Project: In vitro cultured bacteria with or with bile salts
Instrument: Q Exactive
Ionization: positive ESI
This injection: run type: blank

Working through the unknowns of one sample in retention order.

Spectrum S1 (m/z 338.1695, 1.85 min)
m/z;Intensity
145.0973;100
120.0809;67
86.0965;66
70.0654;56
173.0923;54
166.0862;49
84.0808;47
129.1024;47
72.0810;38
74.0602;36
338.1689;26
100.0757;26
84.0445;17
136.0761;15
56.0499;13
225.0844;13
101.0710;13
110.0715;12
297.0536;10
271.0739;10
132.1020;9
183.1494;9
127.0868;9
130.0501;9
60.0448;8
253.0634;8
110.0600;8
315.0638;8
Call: [M+H]+ of C16H23N3O5; a weak lead is Thr-Ala-Phe, CC(NC(=O)C(N)C(C)O)C(=O)NC(Cc1ccccc1)C(=O)O or something close to it.
Chance of each structure for C16H23N3O5 [M+H]+: Thr-Ala-Phe, CC(NC(=O)C(N)C(C)O)C(=O)NC(Cc1ccccc1)C(=O)O 0.27; Ala-Thr-Phe, CC(N)C(=O)NC(C(=O)NC(Cc1ccccc1)C(=O)O)C(C)O 0.05; other 0.68
Annotated peaks: 338.1689 C16H24N3O5+ (precursor); 183.1494 C10H19N2O+; 173.0923 C7H13N2O3+; 166.0862 C9H12NO2+; 145.0973 C6H13N2O2+; 136.0761 C8H10NO+; 132.1020 C6H14NO2+; 130.0501 C5H8NO3+; 129.1024 C6H13N2O+; 127.0868 C6H11N2O+; 120.0809 C8H10N+; 110.0715 C5H8N3+; 110.0600 C6H8NO+; 101.0710 C4H9N2O+; 100.0757 C5H10NO+; 86.0965 C5H12N+; 84.0808 C5H10N+; 84.0445 C4H6NO+; 74.0602 C3H8NO+; 72.0810 C4H10N+; 70.0654 C4H8N+; 60.0448 C2H6NO+; 56.0499 C3H6N+

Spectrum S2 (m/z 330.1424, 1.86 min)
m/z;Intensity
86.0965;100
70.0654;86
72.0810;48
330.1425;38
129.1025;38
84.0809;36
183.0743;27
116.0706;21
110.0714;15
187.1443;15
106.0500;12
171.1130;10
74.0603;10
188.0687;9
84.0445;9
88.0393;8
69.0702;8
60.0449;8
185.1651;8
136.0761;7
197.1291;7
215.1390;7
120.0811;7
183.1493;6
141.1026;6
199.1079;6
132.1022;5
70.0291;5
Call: Small ions: 171.1130 C8H15N2O2+, 141.1026 C7H13N2O+, 136.0761 C8H10NO+, 132.1022 C6H14NO2+, 129.1025 C6H13N2O+, 120.0811 C8H10N+, 116.0706 C5H10NO2+, 110.0714 C5H8N3+, 106.0500 C3H8NO3+, 88.0393 C3H6NO2+, 86.0965 C5H12N+, 84.0809 C5H10N+, 84.0445 C4H6NO+, 74.0603 C3H8NO+, 72.0810 C4H10N+, 70.0654 C4H8N+, 70.0291 C3H4NO+, 69.0702 C5H9+, 60.0449 C2H6NO+.

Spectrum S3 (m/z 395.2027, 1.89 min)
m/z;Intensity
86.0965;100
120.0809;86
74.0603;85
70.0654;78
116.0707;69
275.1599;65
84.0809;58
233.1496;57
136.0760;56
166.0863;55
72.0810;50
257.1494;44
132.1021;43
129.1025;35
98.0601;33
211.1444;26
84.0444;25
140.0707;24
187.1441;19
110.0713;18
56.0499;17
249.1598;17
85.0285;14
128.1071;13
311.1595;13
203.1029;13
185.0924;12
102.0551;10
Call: Candidate ion formulas, none certain: C16H31N2O9+ (97% of fragment height). Precursor loses C6H10O5 to 233.1496. Small ions: 140.0707 C7H10NO2+, 136.0760 C8H10NO+, 132.1021 C6H14NO2+, 129.1025 C6H13N2O+, 128.1071 C7H14NO+, 120.0809 C8H10N+, 116.0707 C5H10NO2+, 110.0713 C5H8N3+, 102.0551 C4H8NO2+, 98.0601 C5H8NO+, 86.0965 C5H12N+, 85.0285 C4H5O2+, 84.0809 C5H10N+, 84.0444 C4H6NO+, 74.0603 C3H8NO+, 72.0810 C4H10N+, 70.0654 C4H8N+, 56.0499 C3H6N+.

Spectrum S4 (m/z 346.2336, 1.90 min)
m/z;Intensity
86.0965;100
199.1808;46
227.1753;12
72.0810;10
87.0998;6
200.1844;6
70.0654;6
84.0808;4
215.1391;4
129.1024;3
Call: [M+H]+ of C16H31N3O5; a weak lead is Leu-Leu-Thr, CC(C)CC(N)C(=O)NC(CC(C)C)C(=O)NC(C(=O)O)C(C)O or something close to it. Class: Polypeptides.
Annotated peaks: 227.1753 C12H23N2O2+; 199.1808 C11H23N2O+; 86.0965 C5H12N+; 84.0808 C5H10N+; 72.0810 C4H10N+; 70.0654 C4H8N+

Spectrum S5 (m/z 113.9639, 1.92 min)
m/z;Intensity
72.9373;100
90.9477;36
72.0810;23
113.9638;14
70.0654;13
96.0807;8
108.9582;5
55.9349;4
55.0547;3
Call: Probably not a sample metabolite as such: iron adduct ion, FeC2H4NO+.

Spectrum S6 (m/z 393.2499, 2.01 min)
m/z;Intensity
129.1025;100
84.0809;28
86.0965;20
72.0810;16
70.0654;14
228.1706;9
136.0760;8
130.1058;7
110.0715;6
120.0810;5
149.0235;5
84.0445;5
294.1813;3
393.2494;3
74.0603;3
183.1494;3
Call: [M+H]+ of C20H32N4O4; a weak lead is Val-Lys-Phe, CC(C)C(N)C(=O)NC(CCCCN)C(=O)NC(Cc1ccccc1)C(=O)O or something close to it. Class: Polypeptides.
Chance of each structure for C20H32N4O4 [M+H]+: Val-Lys-Phe, CC(C)C(N)C(=O)NC(CCCCN)C(=O)NC(Cc1ccccc1)C(=O)O 0.60; other 0.40
Annotated peaks: 393.2494 C20H33N4O4+ (precursor); 228.1706 C11H22N3O2+; 149.0235 C8H5O3+; 136.0760 C8H10NO+; 129.1025 C6H13N2O+; 120.0810 C8H10N+; 110.0715 C5H8N3+; 86.0965 C5H12N+; 84.0809 C5H10N+; 84.0445 C4H6NO+; 72.0810 C4H10N+; 70.0654 C4H8N+

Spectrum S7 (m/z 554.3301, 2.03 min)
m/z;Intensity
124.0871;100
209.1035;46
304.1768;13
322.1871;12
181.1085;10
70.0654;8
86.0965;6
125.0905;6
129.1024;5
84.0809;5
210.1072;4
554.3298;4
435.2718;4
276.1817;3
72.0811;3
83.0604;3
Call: C25H44N7O7+; most likely C25H43N7O7 as [M+H]+. No structure assigned. Class: Polypeptides.
Annotated peaks: 554.3298 C25H44N7O7+ (precursor); 209.1035 C9H13N4O2+; 181.1085 C8H13N4O+; 129.1024 C6H13N2O+; 124.0871 C6H10N3+; 86.0965 C5H12N+; 84.0809 C5H10N+; 70.0654 C4H8N+

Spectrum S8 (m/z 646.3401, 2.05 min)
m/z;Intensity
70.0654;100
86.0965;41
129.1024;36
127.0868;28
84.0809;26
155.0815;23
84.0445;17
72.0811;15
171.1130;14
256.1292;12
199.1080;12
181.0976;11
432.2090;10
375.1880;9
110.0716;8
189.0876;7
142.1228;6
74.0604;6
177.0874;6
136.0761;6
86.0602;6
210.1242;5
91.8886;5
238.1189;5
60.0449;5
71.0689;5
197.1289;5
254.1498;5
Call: C27H48N7O11+; most likely C27H47N7O11 as [M+H]+. No structure assigned. Class: Polypeptides.
Annotated peaks: 432.2090 C17H30N5O8+; 256.1292 C11H18N3O4+; 254.1498 C12H20N3O3+; 238.1189 C11H16N3O3+; 210.1242 C10H16N3O2+; 199.1080 C9H15N2O3+; 197.1289 C10H17N2O2+; 181.0976 C9H13N2O2+; 177.0874 C6H13N2O4+; 171.1130 C8H15N2O2+; 155.0815 C7H11N2O2+; 142.1228 C8H16NO+; 136.0761 C8H10NO+; 129.1024 C6H13N2O+; 127.0868 C6H11N2O+; 110.0716 C5H8N3+; 86.0965 C5H12N+; 86.0602 C4H8NO+; 84.0809 C5H10N+; 84.0445 C4H6NO+; 74.0604 C3H8NO+; 72.0811 C4H10N+; 70.0654 C4H8N+; 60.0449 C2H6NO+
